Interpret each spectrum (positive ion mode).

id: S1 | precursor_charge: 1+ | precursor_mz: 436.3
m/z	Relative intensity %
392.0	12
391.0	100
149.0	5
Best ion formula, uncertain: C26H46NO4+. The call may need more than this one scan. Eluted at 86 s. Collision energy 35.

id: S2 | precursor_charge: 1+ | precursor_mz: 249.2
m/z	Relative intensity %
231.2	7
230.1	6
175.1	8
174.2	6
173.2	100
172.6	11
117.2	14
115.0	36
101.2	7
Best ion formula, uncertain: C13H29O4+. The call may need more than this one scan. Eluted at 88 s. Collision energy 35.

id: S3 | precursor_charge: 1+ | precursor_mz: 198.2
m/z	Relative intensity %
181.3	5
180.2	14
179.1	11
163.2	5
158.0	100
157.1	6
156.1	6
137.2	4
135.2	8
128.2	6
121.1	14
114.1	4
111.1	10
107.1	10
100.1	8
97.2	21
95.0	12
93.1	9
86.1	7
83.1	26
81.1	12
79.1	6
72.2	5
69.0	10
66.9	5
Best ion formula, uncertain: C12H24NO+. The call may need more than this one scan. Eluted at 88 s. Collision energy 35.

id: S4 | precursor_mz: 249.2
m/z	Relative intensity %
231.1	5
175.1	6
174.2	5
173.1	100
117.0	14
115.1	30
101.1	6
Best ion formula, uncertain: C13H29O4+. The call may need more than this one scan. Eluted at 96 s. Collision energy 35.

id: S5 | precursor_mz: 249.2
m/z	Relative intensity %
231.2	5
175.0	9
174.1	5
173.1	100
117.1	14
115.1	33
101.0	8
Best ion formula, uncertain: C13H29O4+. The call may need more than this one scan. Eluted at 99 s. Collision energy 35.

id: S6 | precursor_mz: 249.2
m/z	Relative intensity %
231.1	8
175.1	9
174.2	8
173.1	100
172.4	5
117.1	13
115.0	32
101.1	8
Best ion formula, uncertain: C13H29O4+. The call may need more than this one scan. Eluted at 102 s. Collision energy 35.

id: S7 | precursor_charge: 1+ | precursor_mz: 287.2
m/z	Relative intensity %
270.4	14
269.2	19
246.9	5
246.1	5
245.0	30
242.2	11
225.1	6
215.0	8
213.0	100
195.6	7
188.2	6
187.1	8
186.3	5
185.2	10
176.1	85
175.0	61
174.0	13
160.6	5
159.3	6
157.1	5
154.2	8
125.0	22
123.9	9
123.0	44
Best ion formula, uncertain: C18H23O3+. The call may need more than this one scan. Eluted at 323 s. Collision energy 35.

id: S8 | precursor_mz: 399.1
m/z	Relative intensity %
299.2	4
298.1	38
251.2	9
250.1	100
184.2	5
Best ion formula, uncertain: C15H23N6O5S+. The call may need more than this one scan. Confidence 0.63. Eluted at 356 s. Collision energy 35.
Candidates for C15H23N6O5S [M+H]+, with the chance of each: S-adenosyl-L-methionine, C[S+](CCC(N)C(=O)O)CC1OC(n2cnc3c(N)ncnc32)C(O)C1O 0.30; not listed 0.70

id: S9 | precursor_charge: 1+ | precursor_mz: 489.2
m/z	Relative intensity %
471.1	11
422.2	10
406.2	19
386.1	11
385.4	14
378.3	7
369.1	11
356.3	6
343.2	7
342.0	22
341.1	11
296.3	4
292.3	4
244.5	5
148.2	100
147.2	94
Best ion formula, uncertain: C20H34NaO12+. The call may need more than this one scan. Eluted at 360 s. Collision energy 35.

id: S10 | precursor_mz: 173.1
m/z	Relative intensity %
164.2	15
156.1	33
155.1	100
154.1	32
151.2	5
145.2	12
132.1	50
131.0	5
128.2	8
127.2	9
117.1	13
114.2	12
Best ion formula, uncertain: C8H17N2O2+. The call may need more than this one scan. Eluted at 718 s. Collision energy 35.

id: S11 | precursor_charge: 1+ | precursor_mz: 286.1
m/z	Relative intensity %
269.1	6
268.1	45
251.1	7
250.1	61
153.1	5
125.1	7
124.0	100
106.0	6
Best ion formula, uncertain: C12H16NO7+. The call may need more than this one scan. Eluted at 745 s. Collision energy 35.

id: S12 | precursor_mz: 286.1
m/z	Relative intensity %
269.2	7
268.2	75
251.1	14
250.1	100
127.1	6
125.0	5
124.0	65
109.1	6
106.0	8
Best ion formula, uncertain: C12H16NO7+. The call may need more than this one scan. Eluted at 791 s. Collision energy 35.

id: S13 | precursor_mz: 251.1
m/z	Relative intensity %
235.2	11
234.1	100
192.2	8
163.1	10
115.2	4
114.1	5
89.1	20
Best ion formula, uncertain: C13H19N2O3+. The call may need more than this one scan. Eluted at 805 s. Collision energy 35.

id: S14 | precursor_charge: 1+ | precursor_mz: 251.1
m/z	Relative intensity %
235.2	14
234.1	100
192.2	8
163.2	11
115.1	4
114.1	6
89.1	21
Best ion formula, uncertain: C13H19N2O3+. The call may need more than this one scan. Eluted at 822 s. Collision energy 35.

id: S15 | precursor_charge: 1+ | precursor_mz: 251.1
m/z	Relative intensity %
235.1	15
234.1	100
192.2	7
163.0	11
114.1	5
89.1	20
Best ion formula, uncertain: C13H19N2O3+. The call may need more than this one scan. The spectrum may be mixed. Eluted at 827 s. Collision energy 35.

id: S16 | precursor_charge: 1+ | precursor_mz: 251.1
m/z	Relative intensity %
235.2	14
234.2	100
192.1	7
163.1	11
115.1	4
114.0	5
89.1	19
Best ion formula, uncertain: C13H19N2O3+. The call may need more than this one scan. The spectrum may be mixed. Eluted at 830 s. Collision energy 35.

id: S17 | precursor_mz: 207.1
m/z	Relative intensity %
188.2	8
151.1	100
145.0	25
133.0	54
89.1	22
Best ion formula, uncertain: C11H15N2O2+. The call may need more than this one scan. Eluted at 841 s. Collision energy 35.

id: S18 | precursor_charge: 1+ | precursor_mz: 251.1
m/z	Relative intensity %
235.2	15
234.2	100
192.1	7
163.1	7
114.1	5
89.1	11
Best ion formula, uncertain: C13H19N2O3+. The call may need more than this one scan. Eluted at 866 s. Collision energy 35.

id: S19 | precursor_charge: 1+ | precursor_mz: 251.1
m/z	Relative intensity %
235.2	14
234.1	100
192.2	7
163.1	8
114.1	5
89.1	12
Best ion formula, uncertain: C13H19N2O3+. The call may need more than this one scan. The spectrum may be mixed. Eluted at 868 s. Collision energy 35.

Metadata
Organism listed for the study: Solanum melongena
Mass spectrometer: LTQ-FT (Thermo Fisher Scientific)
Sample metadata: tissue: peel of fruit; organism: Solanum melongena; cultivar: Senryounigou
Title: Comparison of metabolites among eggplant fruit tissues
Accession: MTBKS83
